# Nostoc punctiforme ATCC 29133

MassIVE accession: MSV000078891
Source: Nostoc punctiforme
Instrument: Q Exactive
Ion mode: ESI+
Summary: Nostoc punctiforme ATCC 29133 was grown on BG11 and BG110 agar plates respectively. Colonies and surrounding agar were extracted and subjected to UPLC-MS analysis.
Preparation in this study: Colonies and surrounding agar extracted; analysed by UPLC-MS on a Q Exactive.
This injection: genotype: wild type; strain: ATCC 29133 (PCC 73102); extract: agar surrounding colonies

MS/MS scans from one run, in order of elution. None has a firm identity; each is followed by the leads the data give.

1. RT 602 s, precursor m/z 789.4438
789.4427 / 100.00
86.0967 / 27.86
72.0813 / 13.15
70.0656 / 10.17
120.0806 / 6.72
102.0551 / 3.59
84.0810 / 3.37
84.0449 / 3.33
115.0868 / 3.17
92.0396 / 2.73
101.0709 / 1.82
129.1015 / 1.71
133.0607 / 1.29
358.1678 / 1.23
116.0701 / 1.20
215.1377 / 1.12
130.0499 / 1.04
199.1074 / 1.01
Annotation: By mass alone: 120.0806 C8H10N+, 102.0551 C4H8NO2+, 86.0967 C5H12N+, 72.0813 C4H10N+, 70.0656 C4H8N+. Possible markers: 120.0806 (phenylalanine immonium), 86.0967 (leucine or isoleucine immonium), 70.0656 (proline immonium).

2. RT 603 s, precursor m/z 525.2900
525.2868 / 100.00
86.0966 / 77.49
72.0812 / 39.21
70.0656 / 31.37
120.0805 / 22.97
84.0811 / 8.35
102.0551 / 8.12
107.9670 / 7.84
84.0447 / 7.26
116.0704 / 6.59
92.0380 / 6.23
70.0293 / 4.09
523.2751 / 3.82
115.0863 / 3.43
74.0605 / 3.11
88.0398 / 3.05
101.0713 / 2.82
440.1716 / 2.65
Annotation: By mass alone: 120.0805 C8H10N+, 86.0966 C5H12N+, 84.0811 C5H10N+, 72.0812 C4H10N+, 70.0656 C4H8N+. Possible markers: 120.0805 (phenylalanine immonium), 86.0966 (leucine or isoleucine immonium), 70.0656 (proline immonium).

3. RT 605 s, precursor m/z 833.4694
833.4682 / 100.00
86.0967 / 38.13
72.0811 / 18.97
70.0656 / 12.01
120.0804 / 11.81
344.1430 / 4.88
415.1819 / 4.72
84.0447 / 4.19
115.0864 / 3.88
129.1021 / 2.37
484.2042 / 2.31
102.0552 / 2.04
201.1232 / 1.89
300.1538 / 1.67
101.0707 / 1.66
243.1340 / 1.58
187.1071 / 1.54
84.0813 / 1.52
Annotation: By mass alone: 120.0804 C8H10N+, 86.0967 C5H12N+, 84.0447 C4H6NO+, 72.0811 C4H10N+, 70.0656 C4H8N+. Possible markers: 120.0804 (phenylalanine immonium), 86.0967 (leucine or isoleucine immonium), 70.0656 (proline immonium).

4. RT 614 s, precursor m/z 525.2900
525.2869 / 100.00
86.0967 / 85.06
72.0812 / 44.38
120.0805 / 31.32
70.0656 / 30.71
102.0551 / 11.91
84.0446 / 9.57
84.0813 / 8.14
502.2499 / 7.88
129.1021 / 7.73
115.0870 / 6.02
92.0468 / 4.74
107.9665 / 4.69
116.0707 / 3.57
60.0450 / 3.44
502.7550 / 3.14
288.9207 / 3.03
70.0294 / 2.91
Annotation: By mass alone: 120.0805 C8H10N+, 102.0551 C4H8NO2+, 86.0967 C5H12N+, 72.0812 C4H10N+, 70.0656 C4H8N+. Possible markers: 120.0805 (phenylalanine immonium), 86.0967 (leucine or isoleucine immonium), 70.0656 (proline immonium).

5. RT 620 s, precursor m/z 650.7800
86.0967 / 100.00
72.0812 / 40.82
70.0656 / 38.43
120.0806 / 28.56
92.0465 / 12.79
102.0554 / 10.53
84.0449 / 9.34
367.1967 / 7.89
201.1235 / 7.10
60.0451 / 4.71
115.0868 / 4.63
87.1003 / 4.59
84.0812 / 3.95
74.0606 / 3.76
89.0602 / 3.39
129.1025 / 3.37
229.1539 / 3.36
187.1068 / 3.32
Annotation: By mass alone: 120.0806 C8H10N+, 102.0554 C4H8NO2+, 86.0967 C5H12N+, 72.0812 C4H10N+, 70.0656 C4H8N+. Possible markers: 120.0806 (phenylalanine immonium), 86.0967 (leucine or isoleucine immonium), 70.0656 (proline immonium).

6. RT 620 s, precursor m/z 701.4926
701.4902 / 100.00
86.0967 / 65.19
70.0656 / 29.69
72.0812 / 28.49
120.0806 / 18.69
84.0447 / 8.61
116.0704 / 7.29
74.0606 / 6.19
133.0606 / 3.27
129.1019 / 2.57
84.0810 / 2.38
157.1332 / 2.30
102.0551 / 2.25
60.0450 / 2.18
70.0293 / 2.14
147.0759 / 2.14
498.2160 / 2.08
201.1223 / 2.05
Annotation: By mass alone: 120.0806 C8H10N+, 86.0967 C5H12N+, 84.0447 C4H6NO+, 72.0812 C4H10N+, 70.0656 C4H8N+. Possible markers: 120.0806 (phenylalanine immonium), 86.0967 (leucine or isoleucine immonium), 70.0656 (proline immonium).

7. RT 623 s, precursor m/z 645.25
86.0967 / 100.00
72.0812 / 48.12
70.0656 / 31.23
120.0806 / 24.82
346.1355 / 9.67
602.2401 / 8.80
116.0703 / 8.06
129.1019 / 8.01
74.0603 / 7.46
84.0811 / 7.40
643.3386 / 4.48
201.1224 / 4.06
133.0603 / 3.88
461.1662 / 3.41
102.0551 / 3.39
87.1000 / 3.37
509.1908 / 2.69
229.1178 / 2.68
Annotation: By mass alone: 120.0806 C8H10N+, 116.0703 C5H10NO2+, 86.0967 C5H12N+, 72.0812 C4H10N+, 70.0656 C4H8N+. Possible markers: 120.0806 (phenylalanine immonium), 86.0967 (leucine or isoleucine immonium), 70.0656 (proline immonium).

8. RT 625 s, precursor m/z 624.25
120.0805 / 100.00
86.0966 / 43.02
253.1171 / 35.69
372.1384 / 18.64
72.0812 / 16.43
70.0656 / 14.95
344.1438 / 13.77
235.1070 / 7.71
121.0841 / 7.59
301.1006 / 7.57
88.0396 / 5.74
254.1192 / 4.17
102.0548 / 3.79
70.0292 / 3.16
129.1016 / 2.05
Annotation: By mass alone: 120.0805 C8H10N+, 88.0396 C3H6NO2+, 86.0966 C5H12N+, 72.0812 C4H10N+, 70.0656 C4H8N+. Possible markers: 120.0805 (phenylalanine immonium), 86.0966 (leucine or isoleucine immonium).

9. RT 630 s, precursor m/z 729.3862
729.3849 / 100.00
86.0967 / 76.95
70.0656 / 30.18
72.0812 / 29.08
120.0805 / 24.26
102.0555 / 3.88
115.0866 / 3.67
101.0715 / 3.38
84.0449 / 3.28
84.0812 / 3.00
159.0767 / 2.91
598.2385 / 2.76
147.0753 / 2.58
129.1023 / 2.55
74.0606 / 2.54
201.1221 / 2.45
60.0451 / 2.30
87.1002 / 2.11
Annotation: By mass alone: 120.0805 C8H10N+, 102.0555 C4H8NO2+, 86.0967 C5H12N+, 72.0812 C4H10N+, 70.0656 C4H8N+. Possible markers: 120.0805 (phenylalanine immonium), 86.0967 (leucine or isoleucine immonium), 70.0656 (proline immonium).

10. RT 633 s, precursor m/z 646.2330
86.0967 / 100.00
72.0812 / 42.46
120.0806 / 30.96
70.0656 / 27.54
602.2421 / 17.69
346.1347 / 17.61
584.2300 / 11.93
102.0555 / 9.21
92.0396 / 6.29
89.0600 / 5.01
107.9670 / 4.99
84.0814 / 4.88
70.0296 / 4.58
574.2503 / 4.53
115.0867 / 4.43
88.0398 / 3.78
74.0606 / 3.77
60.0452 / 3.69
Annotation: By mass alone: 120.0806 C8H10N+, 102.0555 C4H8NO2+, 86.0967 C5H12N+, 72.0812 C4H10N+, 70.0656 C4H8N+. Possible markers: 120.0806 (phenylalanine immonium), 86.0967 (leucine or isoleucine immonium), 70.0656 (proline immonium).

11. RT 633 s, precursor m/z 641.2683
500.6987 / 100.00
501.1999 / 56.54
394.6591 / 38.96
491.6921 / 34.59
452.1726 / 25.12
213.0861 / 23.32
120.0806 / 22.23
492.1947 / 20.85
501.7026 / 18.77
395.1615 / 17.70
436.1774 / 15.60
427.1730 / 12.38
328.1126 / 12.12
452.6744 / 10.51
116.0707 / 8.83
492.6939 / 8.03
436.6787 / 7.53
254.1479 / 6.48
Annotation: By mass alone: 120.0806 C8H10N+, 116.0707 C5H10NO2+. Possible markers: 120.0806 (phenylalanine immonium).

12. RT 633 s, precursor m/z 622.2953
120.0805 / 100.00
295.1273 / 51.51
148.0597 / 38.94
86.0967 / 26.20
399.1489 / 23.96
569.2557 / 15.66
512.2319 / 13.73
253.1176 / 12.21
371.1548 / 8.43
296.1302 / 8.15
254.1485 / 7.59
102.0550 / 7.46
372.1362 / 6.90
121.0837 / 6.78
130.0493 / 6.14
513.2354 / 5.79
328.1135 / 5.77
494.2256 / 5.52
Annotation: By mass alone: 120.0805 C8H10N+, 102.0550 C4H8NO2+, 86.0967 C5H12N+. Possible markers: 120.0805 (phenylalanine immonium), 86.0967 (leucine or isoleucine immonium).

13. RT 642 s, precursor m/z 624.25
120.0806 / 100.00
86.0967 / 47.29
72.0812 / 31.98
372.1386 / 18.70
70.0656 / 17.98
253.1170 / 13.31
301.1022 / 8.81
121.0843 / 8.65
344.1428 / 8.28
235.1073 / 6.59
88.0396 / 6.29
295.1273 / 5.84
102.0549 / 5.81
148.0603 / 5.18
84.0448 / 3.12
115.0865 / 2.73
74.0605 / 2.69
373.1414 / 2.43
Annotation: By mass alone: 120.0806 C8H10N+, 88.0396 C3H6NO2+, 86.0967 C5H12N+, 72.0812 C4H10N+, 70.0656 C4H8N+. Possible markers: 120.0806 (phenylalanine immonium), 86.0967 (leucine or isoleucine immonium), 70.0656 (proline immonium).

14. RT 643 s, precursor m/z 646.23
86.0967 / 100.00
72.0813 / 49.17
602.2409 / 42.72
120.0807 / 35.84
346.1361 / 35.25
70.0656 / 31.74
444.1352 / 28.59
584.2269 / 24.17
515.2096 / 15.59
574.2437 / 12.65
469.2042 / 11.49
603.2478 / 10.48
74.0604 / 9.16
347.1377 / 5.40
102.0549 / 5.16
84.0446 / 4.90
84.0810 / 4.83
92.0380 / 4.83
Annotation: By mass alone: 120.0807 C8H10N+, 86.0967 C5H12N+, 74.0604 C3H8NO+, 72.0813 C4H10N+, 70.0656 C4H8N+. Possible markers: 120.0807 (phenylalanine immonium), 86.0967 (leucine or isoleucine immonium), 70.0656 (proline immonium).

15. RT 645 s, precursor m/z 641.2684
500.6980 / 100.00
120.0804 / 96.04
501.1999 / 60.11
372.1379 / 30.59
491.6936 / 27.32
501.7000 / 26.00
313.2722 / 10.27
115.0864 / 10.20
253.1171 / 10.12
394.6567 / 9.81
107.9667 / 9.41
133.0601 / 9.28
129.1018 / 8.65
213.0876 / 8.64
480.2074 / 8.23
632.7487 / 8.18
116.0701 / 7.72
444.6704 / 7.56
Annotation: By mass alone: 120.0804 C8H10N+, 115.0864 C5H11N2O+. Possible markers: 120.0804 (phenylalanine immonium).

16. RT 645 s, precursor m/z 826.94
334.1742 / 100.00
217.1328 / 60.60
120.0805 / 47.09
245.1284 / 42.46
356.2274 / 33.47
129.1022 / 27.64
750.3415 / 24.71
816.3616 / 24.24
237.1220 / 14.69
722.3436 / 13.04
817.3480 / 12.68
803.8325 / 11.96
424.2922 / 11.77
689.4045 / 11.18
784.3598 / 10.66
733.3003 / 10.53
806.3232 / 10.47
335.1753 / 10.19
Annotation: By mass alone: 120.0805 C8H10N+. Possible markers: 120.0805 (phenylalanine immonium).

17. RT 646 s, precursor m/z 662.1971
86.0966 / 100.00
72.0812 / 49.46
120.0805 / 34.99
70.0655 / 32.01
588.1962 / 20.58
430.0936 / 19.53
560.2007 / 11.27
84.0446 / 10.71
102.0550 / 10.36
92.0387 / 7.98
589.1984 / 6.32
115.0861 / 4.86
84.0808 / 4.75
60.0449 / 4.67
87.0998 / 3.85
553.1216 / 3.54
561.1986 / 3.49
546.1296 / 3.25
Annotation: By mass alone: 120.0805 C8H10N+, 86.0966 C5H12N+, 84.0446 C4H6NO+, 72.0812 C4H10N+, 70.0655 C4H8N+. Possible markers: 120.0805 (phenylalanine immonium), 86.0966 (leucine or isoleucine immonium), 70.0655 (proline immonium).

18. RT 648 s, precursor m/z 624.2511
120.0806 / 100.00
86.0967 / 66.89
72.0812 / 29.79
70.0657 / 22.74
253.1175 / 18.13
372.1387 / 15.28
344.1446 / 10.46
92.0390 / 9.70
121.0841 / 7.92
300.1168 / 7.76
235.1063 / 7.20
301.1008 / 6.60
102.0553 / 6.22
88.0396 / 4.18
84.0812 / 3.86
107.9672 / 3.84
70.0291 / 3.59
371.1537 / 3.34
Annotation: By mass alone: 120.0806 C8H10N+, 102.0553 C4H8NO2+, 86.0967 C5H12N+, 72.0812 C4H10N+, 70.0657 C4H8N+. Possible markers: 120.0806 (phenylalanine immonium), 86.0967 (leucine or isoleucine immonium), 70.0657 (proline immonium).

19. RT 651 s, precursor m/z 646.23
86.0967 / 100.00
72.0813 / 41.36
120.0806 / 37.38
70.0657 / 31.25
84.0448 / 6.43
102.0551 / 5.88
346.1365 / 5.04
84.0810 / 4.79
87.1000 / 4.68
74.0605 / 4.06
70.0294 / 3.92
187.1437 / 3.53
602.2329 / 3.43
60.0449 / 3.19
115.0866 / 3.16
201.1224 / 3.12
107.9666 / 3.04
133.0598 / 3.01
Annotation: By mass alone: 120.0806 C8H10N+, 86.0967 C5H12N+, 84.0448 C4H6NO+, 72.0813 C4H10N+, 70.0657 C4H8N+. Possible markers: 120.0806 (phenylalanine immonium), 86.0967 (leucine or isoleucine immonium), 70.0657 (proline immonium).

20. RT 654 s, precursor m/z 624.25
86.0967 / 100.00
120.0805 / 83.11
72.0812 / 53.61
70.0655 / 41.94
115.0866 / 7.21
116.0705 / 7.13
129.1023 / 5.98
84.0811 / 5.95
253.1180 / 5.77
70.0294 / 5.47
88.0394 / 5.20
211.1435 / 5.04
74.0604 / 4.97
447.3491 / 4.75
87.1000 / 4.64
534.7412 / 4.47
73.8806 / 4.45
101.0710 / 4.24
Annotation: By mass alone: 120.0805 C8H10N+, 115.0866 C5H11N2O+, 86.0967 C5H12N+, 72.0812 C4H10N+, 70.0655 C4H8N+. Possible markers: 120.0805 (phenylalanine immonium), 86.0967 (leucine or isoleucine immonium), 70.0655 (proline immonium).

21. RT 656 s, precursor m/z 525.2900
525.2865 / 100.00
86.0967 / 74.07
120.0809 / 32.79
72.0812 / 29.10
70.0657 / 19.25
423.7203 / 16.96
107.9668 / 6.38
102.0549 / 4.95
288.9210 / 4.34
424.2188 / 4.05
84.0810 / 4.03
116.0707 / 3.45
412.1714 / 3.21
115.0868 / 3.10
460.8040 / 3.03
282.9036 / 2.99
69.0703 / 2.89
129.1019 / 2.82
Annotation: By mass alone: 120.0809 C8H10N+, 102.0549 C4H8NO2+, 86.0967 C5H12N+, 72.0812 C4H10N+, 70.0657 C4H8N+. Possible markers: 120.0809 (phenylalanine immonium), 86.0967 (leucine or isoleucine immonium), 70.0657 (proline immonium).

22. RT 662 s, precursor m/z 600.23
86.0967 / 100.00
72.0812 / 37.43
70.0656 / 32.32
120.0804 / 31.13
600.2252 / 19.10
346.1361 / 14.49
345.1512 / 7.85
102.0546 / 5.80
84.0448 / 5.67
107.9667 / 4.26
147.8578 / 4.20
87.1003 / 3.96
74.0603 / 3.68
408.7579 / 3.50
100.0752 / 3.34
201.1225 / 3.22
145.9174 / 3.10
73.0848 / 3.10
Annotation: By mass alone: 120.0804 C8H10N+, 102.0546 C4H8NO2+, 86.0967 C5H12N+, 72.0812 C4H10N+, 70.0656 C4H8N+. Possible markers: 120.0804 (phenylalanine immonium), 86.0967 (leucine or isoleucine immonium), 70.0656 (proline immonium).

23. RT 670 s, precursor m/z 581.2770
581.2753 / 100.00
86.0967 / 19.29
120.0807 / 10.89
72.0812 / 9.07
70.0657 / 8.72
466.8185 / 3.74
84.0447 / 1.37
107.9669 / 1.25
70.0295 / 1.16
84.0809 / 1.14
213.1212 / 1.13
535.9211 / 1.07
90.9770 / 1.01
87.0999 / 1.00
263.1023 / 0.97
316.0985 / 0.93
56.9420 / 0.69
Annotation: By mass alone: 120.0807 C8H10N+, 86.0967 C5H12N+, 84.0447 C4H6NO+, 72.0812 C4H10N+, 70.0657 C4H8N+. Possible markers: 120.0807 (phenylalanine immonium), 86.0967 (leucine or isoleucine immonium), 70.0657 (proline immonium).

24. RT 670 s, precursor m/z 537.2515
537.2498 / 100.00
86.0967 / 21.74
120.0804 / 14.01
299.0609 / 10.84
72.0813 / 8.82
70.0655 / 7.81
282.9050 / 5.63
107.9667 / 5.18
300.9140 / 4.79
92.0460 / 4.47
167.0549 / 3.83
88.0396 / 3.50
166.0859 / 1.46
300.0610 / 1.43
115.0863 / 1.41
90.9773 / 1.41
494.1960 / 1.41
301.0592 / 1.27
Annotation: By mass alone: 120.0804 C8H10N+, 88.0396 C3H6NO2+, 86.0967 C5H12N+, 72.0813 C4H10N+, 70.0655 C4H8N+. Possible markers: 120.0804 (phenylalanine immonium), 70.0655 (proline immonium).

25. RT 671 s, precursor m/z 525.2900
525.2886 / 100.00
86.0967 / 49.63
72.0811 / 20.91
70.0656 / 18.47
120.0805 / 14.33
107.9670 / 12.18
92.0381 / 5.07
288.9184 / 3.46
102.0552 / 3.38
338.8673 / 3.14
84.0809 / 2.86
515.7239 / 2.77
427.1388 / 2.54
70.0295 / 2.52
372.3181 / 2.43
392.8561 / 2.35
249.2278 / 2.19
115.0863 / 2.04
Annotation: By mass alone: 120.0805 C8H10N+, 102.0552 C4H8NO2+, 86.0967 C5H12N+, 72.0811 C4H10N+, 70.0656 C4H8N+. Possible markers: 120.0805 (phenylalanine immonium), 86.0967 (leucine or isoleucine immonium), 70.0656 (proline immonium).
